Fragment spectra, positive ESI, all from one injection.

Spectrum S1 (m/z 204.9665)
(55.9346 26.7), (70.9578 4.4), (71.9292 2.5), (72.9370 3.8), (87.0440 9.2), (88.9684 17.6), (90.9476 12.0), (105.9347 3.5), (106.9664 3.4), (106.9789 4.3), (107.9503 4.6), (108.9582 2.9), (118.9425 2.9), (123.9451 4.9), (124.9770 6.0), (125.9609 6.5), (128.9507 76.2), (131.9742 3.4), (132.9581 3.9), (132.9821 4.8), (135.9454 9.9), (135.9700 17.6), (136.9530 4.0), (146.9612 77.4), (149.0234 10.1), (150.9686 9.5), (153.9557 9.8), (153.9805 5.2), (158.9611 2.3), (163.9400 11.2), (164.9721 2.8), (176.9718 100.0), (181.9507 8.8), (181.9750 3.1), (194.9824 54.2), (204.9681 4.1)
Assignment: Reads as inorganic or metal-containing ion. (p = 0.80). Retention 0.4 min.

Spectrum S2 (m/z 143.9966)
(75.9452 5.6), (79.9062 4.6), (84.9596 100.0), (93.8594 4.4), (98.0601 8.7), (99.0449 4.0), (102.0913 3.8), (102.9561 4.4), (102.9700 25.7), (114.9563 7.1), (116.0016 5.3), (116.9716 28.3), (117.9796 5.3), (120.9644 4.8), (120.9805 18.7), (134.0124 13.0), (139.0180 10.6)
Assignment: Reads as inorganic or metal-containing ion. (p = 0.80). Retention 0.5 min.

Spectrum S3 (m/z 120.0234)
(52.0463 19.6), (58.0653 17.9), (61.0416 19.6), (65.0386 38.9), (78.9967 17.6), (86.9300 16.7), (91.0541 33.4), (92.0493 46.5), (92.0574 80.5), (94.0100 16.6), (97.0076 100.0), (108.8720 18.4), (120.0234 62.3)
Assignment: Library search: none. No formula scored well. Retention 0.5 min.

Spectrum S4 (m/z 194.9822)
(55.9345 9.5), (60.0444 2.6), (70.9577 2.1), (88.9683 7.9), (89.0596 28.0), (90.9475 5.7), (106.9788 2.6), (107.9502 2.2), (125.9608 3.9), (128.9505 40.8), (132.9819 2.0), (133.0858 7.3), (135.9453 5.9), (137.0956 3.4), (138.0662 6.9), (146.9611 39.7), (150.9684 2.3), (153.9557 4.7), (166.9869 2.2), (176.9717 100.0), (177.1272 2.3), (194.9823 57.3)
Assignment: Reads as inorganic or metal-containing ion. (p = 0.80). Retention 0.3 min.

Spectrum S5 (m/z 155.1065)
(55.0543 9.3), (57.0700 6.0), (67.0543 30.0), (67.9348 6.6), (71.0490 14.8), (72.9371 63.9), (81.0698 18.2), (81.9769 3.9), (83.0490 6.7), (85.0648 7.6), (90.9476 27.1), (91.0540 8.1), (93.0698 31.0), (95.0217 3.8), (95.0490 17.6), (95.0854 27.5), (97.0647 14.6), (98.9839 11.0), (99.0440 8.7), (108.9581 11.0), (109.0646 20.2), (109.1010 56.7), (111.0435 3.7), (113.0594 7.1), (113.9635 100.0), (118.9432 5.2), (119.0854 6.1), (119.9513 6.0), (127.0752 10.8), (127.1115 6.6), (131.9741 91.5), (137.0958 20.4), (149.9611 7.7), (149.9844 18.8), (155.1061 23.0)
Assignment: C9H15O2+; most likely C9H14O2 as [M+H]+. No structure assigned. Retention 0.3 min.

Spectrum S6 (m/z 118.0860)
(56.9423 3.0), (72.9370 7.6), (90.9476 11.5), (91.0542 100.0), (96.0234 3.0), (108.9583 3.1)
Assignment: Best ion formula, uncertain: C5H12NO2+. Some main peaks are unassigned, so the spectrum may be mixed. Retention 0.4 min.

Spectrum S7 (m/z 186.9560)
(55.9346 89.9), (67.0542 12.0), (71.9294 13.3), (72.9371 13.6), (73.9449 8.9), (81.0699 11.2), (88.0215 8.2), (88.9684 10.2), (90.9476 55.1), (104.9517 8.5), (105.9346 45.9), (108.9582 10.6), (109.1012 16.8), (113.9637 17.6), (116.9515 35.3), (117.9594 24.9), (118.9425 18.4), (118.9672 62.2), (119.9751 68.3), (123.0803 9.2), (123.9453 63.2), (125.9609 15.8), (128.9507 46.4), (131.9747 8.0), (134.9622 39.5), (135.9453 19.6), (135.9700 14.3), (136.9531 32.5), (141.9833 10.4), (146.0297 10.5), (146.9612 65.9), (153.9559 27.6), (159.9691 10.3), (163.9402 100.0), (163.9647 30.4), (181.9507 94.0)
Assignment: Reads as inorganic or metal-containing ion. (p = 0.80). Retention 0.1 min.

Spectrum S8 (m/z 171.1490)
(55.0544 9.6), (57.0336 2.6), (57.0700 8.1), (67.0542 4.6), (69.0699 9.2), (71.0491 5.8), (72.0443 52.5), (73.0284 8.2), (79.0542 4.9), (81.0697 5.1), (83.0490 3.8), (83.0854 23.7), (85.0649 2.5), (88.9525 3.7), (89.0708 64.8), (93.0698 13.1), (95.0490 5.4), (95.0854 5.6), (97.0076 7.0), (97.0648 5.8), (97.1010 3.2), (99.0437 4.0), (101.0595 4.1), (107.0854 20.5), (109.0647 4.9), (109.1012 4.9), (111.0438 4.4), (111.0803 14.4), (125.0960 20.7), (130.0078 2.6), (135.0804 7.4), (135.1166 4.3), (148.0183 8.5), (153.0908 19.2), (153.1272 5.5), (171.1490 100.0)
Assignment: Tentatively 3-Cyclohexyl-1,1-dimethylurea, CN(C)C(=O)NC1CCCCC1 (C9H18N2O, [M+H]+). (p = 0.52). Retention 0.3 min.
Fragment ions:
  171.1490: C9H19N2O+ precursor
  125.0960: C8H13O+
  111.0803: C7H11O+
  109.1012: C8H13+
  107.0854: C8H11+
  97.1010: C7H13+
  97.0648: C6H9O+
  95.0854: C7H11+
  93.0698: C7H9+
  89.0708: C3H9N2O+
  83.0854: C6H11+
  83.0490: C5H7O+
  81.0697: C6H9+
  79.0542: C6H7+
  72.0443: C3H6NO+
  71.0491: C4H7O+
  69.0699: C5H9+
  67.0542: C5H7+
  57.0700: C4H9+
  55.0544: C4H7+
Ranked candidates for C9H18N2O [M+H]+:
  3-Cyclohexyl-1,1-dimethylurea, CN(C)C(=O)NC1CCCCC1 (0.52)
  N,N,4,4,6-pentamethyl-5,6-dihydro-1,3-oxazin-2-amine, CC1CC(C)(C)N=C(N(C)C)O1 (0.04)
  none of these (0.44)

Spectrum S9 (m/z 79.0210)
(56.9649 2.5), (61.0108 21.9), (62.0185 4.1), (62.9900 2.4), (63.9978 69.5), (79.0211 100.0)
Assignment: Likely Dimethyl sulfoxide, C[S+](C)[O-] or a close isomer (C2H6OS, [M+H]+). (p = 0.78). Retention 0.5 min.
Fragment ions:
  79.0211: C2H7OS+ precursor
  61.0108: C2H5S+
Ranked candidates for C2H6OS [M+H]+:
  Dimethyl sulfoxide, C[S+](C)[O-] (0.39)
  none of these (0.61)

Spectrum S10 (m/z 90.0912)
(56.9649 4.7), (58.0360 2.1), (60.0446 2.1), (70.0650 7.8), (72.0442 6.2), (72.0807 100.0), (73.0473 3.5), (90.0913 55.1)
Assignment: [M+H]+ of C4H11NO; a weak lead is Dimethylethanolamine, CN(C)CCO or something close to it. (p = 0.52). Retention 0.5 min.
Fragment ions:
  90.0913: C4H12NO+ precursor
  72.0807: C4H10N+
Ranked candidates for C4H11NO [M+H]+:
  Dimethylethanolamine, CN(C)CCO (0.45)
  none of these (0.55)

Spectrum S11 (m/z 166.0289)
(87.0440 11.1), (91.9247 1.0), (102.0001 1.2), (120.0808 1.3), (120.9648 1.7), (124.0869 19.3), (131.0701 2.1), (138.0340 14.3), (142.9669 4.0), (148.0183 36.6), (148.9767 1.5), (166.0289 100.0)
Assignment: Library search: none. No formula scored well. Mass differences fit H2O to 148.0183, CO to 138.0340. By mass alone: 87.0440 C4H7O2+. Retention 0.3 min.

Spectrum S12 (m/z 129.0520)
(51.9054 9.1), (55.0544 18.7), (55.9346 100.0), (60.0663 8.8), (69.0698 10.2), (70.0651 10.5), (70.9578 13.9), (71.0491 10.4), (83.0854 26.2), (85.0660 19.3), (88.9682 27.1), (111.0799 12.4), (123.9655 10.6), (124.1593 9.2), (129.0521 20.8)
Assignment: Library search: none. No formula scored well. Retention 0.2 min.

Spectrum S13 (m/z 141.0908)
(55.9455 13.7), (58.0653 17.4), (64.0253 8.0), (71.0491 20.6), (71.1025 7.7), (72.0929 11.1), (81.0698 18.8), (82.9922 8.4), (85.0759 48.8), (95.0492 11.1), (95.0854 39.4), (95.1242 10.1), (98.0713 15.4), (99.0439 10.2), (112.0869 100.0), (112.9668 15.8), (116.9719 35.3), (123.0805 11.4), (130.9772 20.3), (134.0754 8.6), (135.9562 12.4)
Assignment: C8H13O2+; most likely C8H12O2 as [M+H]+. No structure assigned. Retention 0.5 min.

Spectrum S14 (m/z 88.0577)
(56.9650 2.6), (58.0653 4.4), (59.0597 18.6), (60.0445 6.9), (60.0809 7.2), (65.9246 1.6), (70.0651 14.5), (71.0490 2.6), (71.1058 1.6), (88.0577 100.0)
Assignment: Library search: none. No formula scored well. Retention 0.6 min.

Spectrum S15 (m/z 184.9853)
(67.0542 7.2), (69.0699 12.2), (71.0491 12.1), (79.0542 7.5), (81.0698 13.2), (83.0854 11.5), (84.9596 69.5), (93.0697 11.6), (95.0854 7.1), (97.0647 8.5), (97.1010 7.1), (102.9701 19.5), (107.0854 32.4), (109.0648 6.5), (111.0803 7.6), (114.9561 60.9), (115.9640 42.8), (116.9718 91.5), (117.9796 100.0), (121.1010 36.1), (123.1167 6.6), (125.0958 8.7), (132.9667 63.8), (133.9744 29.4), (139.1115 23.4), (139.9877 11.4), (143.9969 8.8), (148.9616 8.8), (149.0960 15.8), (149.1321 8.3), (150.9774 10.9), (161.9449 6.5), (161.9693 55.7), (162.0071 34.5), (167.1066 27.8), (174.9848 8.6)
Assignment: Reads as inorganic or metal-containing ion. A better scan would help confirm this. (p = 0.78). Retention 0.3 min.

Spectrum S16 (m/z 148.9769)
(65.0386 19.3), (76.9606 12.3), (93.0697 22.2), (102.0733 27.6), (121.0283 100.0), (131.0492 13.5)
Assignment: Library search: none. No formula scored well. Retention 0.1 min.

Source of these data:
Species: Komagataella phaffii
MS platform: Q Exactive HF
Preparation in this study: Acquity HSS T3 reverse phase column (2.1 x 150 mm, 1.8 um); A: water 0.1% formic acid, B: 95% acetonitrile; Q Exactive HF, DDA, positive mode.
Method: reverse phase, positive mode, DDA, Q Exactive HF
Project: Komagataella phaffii metabolites RP ACN
Repository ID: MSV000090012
